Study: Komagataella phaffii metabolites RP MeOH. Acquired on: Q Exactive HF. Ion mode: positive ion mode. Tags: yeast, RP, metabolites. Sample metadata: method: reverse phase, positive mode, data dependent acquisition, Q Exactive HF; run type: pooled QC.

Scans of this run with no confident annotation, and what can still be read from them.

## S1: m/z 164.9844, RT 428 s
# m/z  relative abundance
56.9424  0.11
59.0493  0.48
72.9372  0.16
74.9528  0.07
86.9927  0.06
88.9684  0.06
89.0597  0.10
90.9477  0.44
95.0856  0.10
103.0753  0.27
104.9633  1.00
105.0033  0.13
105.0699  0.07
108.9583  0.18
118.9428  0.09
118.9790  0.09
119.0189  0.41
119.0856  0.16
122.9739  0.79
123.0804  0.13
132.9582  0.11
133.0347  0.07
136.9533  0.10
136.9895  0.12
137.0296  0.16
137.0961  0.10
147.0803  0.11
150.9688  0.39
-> Likely iron adduct ion: FeC3H9O4+.

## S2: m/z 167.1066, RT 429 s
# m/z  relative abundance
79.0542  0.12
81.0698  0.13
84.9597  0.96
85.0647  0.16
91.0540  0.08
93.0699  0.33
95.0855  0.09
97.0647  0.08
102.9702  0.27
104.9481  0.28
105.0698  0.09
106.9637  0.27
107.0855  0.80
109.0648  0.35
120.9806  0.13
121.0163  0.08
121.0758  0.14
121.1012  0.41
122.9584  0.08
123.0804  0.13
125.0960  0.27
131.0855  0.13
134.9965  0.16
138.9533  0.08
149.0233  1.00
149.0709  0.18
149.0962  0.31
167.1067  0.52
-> Composition C10H15O2+; not identified further.

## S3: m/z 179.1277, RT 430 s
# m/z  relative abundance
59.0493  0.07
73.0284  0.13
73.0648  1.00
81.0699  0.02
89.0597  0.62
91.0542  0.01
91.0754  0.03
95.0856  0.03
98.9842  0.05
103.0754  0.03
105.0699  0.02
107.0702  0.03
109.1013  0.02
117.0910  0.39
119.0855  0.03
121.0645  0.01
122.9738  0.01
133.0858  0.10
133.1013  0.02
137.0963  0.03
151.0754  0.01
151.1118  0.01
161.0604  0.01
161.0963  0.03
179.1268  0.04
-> [M+H]+ of C8H18O4; best candidate, uncertain: 2-[2-(2-Ethoxyethoxy)ethoxy]ethanol, CCOCCOCCOCCO. Likely class: Organooxygen compounds.
Possible structures for C8H18O4 [M+H]+ (probability): 2-[2-(2-Ethoxyethoxy)ethoxy]ethanol, CCOCCOCCOCCO: 0.60; none of these: 0.40
Annotated peaks: m/z 59.0493 C3H7O+; m/z 73.0284 C3H5O2+; m/z 73.0648 C4H9O+; m/z 89.0597 C4H9O2+ (loss of C4H10O2); m/z 117.0910 C6H13O2+ (loss of C2H6O2); m/z 133.0858 C6H13O3+ (loss of C2H6O); m/z 179.1268 C8H19O4+ (precursor)

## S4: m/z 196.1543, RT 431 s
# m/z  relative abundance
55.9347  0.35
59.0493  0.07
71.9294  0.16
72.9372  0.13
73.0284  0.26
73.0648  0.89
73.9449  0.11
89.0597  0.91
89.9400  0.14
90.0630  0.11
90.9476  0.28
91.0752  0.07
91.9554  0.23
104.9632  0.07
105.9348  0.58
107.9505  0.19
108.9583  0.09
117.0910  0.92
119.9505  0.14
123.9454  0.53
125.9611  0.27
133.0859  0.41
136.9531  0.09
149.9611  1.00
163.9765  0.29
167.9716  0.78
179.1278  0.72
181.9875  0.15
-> Composition C8H22NO4+; not identified further. Much of the strong signal is not assigned to this ion.

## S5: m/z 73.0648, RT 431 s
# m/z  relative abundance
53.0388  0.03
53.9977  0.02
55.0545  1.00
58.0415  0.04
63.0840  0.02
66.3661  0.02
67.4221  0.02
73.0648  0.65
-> Likely formula C4H8O ([M+H]+, ion C4H9O+). Likely class: Organooxygen compounds.
Possible structures for C4H8O [M+H]+ (probability): Butanone, CCC(C)=O: 0.29; 2-methylpropanal, CC(C)C=O: 0.11; none of these: 0.60
Annotated peaks: m/z 55.0545 C4H7+ (loss of H2O); m/z 73.0648 C4H9O+ (precursor)

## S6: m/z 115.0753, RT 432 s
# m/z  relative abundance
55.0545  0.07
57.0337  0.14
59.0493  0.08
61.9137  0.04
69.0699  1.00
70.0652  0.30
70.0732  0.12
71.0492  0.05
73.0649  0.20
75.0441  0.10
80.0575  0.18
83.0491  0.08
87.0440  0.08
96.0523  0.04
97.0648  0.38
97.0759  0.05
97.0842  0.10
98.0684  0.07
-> Neutral losses: H2O to 97.0648, C2H2O to 73.0649, CH2O2 to 69.0699. By mass alone: 97.0648 C6H9O+, 87.0440 C4H7O2+, 83.0491 C5H7O+, 75.0441 C3H7O2+, 73.0649 C4H9O+, 70.0652 C4H8N+, 69.0699 C5H9+, 59.0493 C3H7O+, 57.0337 C3H5O+, 55.0545 C4H7+. Possible markers: 70.0652 (proline immonium).

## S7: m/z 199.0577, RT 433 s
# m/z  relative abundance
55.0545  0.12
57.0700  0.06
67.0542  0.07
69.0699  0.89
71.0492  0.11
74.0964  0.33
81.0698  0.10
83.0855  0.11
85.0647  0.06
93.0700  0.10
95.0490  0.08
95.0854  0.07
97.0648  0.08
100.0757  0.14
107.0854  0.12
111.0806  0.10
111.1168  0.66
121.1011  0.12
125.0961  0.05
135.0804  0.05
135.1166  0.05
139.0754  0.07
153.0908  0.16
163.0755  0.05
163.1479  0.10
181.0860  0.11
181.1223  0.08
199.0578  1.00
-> Ion formula probably C7H12NaO5+.

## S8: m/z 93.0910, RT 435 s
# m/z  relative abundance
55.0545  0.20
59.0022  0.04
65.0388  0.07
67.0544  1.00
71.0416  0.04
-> Ion formula probably C4H13O2+. Another ion of the same compound would help confirm this. Much of the strong signal is not assigned to this ion.

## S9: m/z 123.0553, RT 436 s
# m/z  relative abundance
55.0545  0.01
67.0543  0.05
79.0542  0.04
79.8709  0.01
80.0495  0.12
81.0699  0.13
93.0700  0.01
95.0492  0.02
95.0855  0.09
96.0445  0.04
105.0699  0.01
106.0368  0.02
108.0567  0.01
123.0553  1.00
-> Composition C6H7N2O+; not identified further.

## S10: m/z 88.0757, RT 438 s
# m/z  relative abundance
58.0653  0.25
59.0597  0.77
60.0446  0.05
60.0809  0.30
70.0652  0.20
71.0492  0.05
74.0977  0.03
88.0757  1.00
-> Likely formula C4H9NO ([M+H]+, ion C4H10NO+).

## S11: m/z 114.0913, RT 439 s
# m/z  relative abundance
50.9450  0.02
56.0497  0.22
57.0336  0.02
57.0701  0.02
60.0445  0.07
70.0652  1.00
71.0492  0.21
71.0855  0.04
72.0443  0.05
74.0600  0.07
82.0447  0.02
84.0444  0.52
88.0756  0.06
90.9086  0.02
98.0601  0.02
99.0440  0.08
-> Likely formula C6H11NO ([M+H]+, ion C6H12NO+).
Annotated peaks: m/z 56.0497 C3H6N+ (loss of C3H6O); m/z 60.0445 C2H6NO+ (loss of C4H6); m/z 70.0652 C4H8N+ (loss of C2H4O); m/z 71.0492 C4H7O+ (loss of C2H5N); m/z 71.0855 C5H11+ (loss of HNCO); m/z 72.0443 C3H6NO+ (loss of C3H6); m/z 74.0600 C3H8NO+ (loss of C3H4); m/z 84.0444 C4H6NO+ (loss of C2H6); m/z 88.0756 C4H10NO+ (loss of C2H2)

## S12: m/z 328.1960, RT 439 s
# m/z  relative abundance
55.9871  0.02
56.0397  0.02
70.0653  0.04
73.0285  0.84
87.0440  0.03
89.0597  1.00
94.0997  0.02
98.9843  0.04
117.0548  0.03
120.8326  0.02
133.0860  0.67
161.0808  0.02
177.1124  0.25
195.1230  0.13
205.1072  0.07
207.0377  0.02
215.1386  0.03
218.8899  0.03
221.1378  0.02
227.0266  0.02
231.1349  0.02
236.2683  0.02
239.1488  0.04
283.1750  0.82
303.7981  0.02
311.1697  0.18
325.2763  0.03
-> Likely O=COCCOCCOCCOCCOCCOCCO (C13H26O8, [M+NH4]+). Likely class: Carboxylic acids and derivatives.
Possible structures for C13H26O8 [M+NH4]+ (probability): O=COCCOCCOCCOCCOCCOCCO: 0.74; none of these: 0.26
Annotated peaks: m/z 73.0285 C3H5O2+; m/z 89.0597 C4H9O2+ from *CCOCCO; m/z 133.0860 C6H13O3+ from *CCOCCOCCO; m/z 177.1124 C8H17O4+ from *CCOCCOCCOCCO; m/z 195.1230 C8H19O5+; m/z 283.1750 C12H27O7+ (loss of CH3NO); m/z 311.1697 C13H27O8+ (loss of NH3)

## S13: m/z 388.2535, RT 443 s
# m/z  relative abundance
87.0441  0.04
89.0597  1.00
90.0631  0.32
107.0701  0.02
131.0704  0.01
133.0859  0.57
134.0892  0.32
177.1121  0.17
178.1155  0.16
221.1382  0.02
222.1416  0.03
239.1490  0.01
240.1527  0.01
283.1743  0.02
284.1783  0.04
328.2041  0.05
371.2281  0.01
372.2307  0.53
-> Likely Octaethylene glycol, OCCOCCOCCOCCOCCOCCOCCOCCO (C16H34O9, [M+NH4]+). Likely class: Organooxygen compounds.
Possible structures for C16H34O9 [M+NH4]+ (probability): Octaethylene glycol, OCCOCCOCCOCCOCCOCCOCCOCCO: 0.79; none of these: 0.21
Annotated peaks: m/z 89.0597 C4H9O2+ from *CCOCCO; m/z 133.0859 C6H13O3+ from *CCOCCOCCO; m/z 177.1121 C8H17O4+ from *CCOCCOCCOCCO

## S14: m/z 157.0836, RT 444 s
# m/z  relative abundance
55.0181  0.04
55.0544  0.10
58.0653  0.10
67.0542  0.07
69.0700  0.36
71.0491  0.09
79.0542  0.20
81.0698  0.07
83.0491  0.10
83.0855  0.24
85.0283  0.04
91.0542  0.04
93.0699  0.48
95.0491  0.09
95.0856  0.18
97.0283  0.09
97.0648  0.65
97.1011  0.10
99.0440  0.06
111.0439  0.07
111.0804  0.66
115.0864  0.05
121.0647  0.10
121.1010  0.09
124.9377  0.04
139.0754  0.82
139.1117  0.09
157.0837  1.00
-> By mass alone: 115.0864 C5H11N2O+, 111.0439 C6H7O2+, 99.0440 C5H7O2+, 97.0283 C5H5O2+, 85.0283 C4H5O2+, 83.0491 C5H7O+.

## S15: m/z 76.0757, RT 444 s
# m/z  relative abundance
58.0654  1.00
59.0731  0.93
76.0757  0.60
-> Likely Trimethylamine N-oxide, C[N+](C)(C)[O-] or a close isomer (C3H9NO, [M+H]+). Likely class: Organonitrogen compounds.
Possible structures for C3H9NO [M+H]+ (probability): Trimethylamine N-oxide, C[N+](C)(C)[O-]: 0.45; none of these: 0.55
Annotated peaks: m/z 58.0654 C3H8N+ (loss of H2O); m/z 76.0757 C3H10NO+ (precursor)

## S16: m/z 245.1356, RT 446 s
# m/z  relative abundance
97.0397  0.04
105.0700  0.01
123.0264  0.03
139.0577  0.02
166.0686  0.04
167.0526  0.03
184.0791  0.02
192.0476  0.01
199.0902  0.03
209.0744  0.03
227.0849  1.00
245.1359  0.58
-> Composition C10H22NaO5+; not identified further. Another ion of the same compound would help confirm this. Much of the strong signal is not assigned to this ion.

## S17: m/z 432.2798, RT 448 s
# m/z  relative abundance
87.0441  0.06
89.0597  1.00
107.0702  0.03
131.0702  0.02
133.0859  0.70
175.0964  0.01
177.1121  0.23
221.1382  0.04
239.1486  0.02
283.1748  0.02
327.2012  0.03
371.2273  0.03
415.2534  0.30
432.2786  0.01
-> Likely Nonaethylene glycol, OCCOCCOCCOCCOCCOCCOCCOCCOCCO (C18H38O10, [M+NH4]+). Likely class: Organooxygen compounds.
Possible structures for C18H38O10 [M+NH4]+ (probability): Nonaethylene glycol, OCCOCCOCCOCCOCCOCCOCCOCCOCCO: 0.88; none of these: 0.12
Annotated peaks: m/z 87.0441 C4H7O2+; m/z 89.0597 C4H9O2+ from *CCOCCO; m/z 133.0859 C6H13O3+ from *CCOCCOCCO; m/z 177.1121 C8H17O4+ from *CCOCCOCCOCCO; m/z 221.1382 C10H21O5+ from *CCOCCOCCOCCOCCO; m/z 415.2534 C18H39O10+ (loss of NH3); m/z 432.2786 C18H42NO10+ (precursor)

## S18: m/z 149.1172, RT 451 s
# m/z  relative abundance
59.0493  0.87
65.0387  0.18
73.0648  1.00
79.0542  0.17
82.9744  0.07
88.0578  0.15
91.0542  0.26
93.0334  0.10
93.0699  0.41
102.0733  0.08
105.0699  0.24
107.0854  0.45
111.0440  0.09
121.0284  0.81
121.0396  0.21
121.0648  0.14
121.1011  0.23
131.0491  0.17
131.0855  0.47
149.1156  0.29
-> Likely formula C7H16O3 ([M+H]+, ion C7H17O3+).

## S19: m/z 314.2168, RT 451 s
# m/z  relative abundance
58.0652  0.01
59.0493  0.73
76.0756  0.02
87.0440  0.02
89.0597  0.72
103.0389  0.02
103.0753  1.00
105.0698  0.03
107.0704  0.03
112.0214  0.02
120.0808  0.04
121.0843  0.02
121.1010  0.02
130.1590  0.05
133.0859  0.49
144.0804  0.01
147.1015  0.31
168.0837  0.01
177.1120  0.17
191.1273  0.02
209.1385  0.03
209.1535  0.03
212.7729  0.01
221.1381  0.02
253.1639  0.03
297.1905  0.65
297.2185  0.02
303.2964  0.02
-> Likely hexaethylene glycol monomethyl ether, COCCOCCOCCOCCOCCOCCO (C13H28O7, [M+NH4]+). Likely class: Organooxygen compounds.
Possible structures for C13H28O7 [M+NH4]+ (probability): hexaethylene glycol monomethyl ether, COCCOCCOCCOCCOCCOCCO: 0.78; none of these: 0.22
Annotated peaks: m/z 59.0493 C3H7O+; m/z 89.0597 C4H9O2+; m/z 103.0753 C5H11O2+ from *CCOCCOC; m/z 133.0859 C6H13O3+; m/z 147.1015 C7H15O3+ from *CCOCCOCCOC; m/z 297.1905 C13H29O7+ (loss of NH3)
